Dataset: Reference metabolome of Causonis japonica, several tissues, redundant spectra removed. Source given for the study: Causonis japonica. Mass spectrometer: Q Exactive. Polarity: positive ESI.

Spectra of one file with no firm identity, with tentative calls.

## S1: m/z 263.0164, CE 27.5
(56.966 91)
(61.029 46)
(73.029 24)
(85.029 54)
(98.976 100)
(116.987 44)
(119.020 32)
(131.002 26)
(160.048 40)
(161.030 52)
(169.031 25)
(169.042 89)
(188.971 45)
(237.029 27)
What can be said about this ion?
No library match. Formula: undetermined. Fragments with one fitting formula: 85.029 C4H5O2+, 73.029 C3H5O2+.

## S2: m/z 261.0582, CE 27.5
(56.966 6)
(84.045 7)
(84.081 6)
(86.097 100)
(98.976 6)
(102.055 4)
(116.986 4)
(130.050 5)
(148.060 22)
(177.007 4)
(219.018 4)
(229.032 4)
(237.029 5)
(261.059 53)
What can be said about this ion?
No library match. Formula: undetermined. Fragments with one fitting formula: 130.050 C5H8NO3+, 84.045 C4H6NO+.

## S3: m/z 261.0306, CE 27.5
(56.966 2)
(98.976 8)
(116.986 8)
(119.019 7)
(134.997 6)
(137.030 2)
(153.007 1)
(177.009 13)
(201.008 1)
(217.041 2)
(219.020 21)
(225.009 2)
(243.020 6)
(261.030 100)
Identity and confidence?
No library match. Formula: undetermined. Neutral losses: H2O to 243.020, 2 H2O to 225.009, C2H2O to 219.020, CO2 to 217.041.

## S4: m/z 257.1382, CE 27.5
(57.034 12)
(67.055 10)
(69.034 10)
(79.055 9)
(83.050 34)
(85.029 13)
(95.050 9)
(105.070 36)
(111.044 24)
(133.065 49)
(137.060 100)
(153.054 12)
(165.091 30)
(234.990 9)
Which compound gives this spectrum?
Ion formula probably C13H21O5+. Confidence 0.83.
Assigned peaks: m/z 57.034 C3H5O+; m/z 67.055 C5H7+; m/z 69.034 C4H5O+; m/z 79.055 C6H7+; m/z 83.050 C5H7O+; m/z 85.029 C4H5O2+; m/z 95.050 C6H7O+; m/z 105.070 C8H9+; m/z 111.044 C6H7O2+; m/z 133.065 C9H9O+; m/z 137.060 C8H9O2+; m/z 153.054 C8H9O3+; m/z 165.091 C10H13O2+ loss of C3H8O3

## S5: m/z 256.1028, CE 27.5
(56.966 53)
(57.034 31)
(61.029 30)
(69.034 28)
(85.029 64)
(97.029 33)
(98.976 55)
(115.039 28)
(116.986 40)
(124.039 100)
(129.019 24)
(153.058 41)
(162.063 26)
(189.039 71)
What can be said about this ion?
Ion formula probably C8H18NO8+. This spectrum alone may not be enough to confirm it. Confidence 0.77.
Assigned peaks: m/z 57.034 C3H5O+; m/z 61.029 C2H5O2+; m/z 69.034 C4H5O+; m/z 85.029 C4H5O2+; m/z 97.029 C5H5O2+; m/z 115.039 C5H7O3+; m/z 129.019 C5H5O4+; m/z 189.039 C7H9O6+ loss of CH9NO2

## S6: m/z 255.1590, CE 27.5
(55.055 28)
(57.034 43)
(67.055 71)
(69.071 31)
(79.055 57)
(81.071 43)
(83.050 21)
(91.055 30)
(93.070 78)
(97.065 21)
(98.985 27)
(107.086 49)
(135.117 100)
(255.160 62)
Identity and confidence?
Ion C14H23O4+, likely [M+H]+ of C14H22O4; structure open. Confidence 0.72.
Assigned peaks: m/z 55.055 C4H7+; m/z 57.034 C3H5O+; m/z 67.055 C5H7+; m/z 69.071 C5H9+; m/z 79.055 C6H7+; m/z 81.071 C6H9+; m/z 83.050 C5H7O+; m/z 91.055 C7H7+; m/z 93.070 C7H9+; m/z 97.065 C6H9O+; m/z 107.086 C8H11+; m/z 135.117 C10H15+; m/z 255.160 C14H23O4+ (precursor)

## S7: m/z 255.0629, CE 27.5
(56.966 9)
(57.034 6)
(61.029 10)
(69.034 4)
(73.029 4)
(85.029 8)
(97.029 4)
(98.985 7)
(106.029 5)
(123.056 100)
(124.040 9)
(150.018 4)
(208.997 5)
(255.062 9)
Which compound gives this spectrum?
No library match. Formula: undetermined. Fragments with one fitting formula: 124.040 C6H6NO2+, 123.056 C6H7N2O+, 85.029 C4H5O2+.

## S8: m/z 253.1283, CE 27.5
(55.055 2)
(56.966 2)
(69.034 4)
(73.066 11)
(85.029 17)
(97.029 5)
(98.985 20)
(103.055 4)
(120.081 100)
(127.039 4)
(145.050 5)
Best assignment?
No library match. Formula: undetermined. Neutral losses: C6H12O6 to 73.066. Fragments with one fitting formula: 120.081 C8H10N+, 85.029 C4H5O2+, 73.066 C4H9O+.
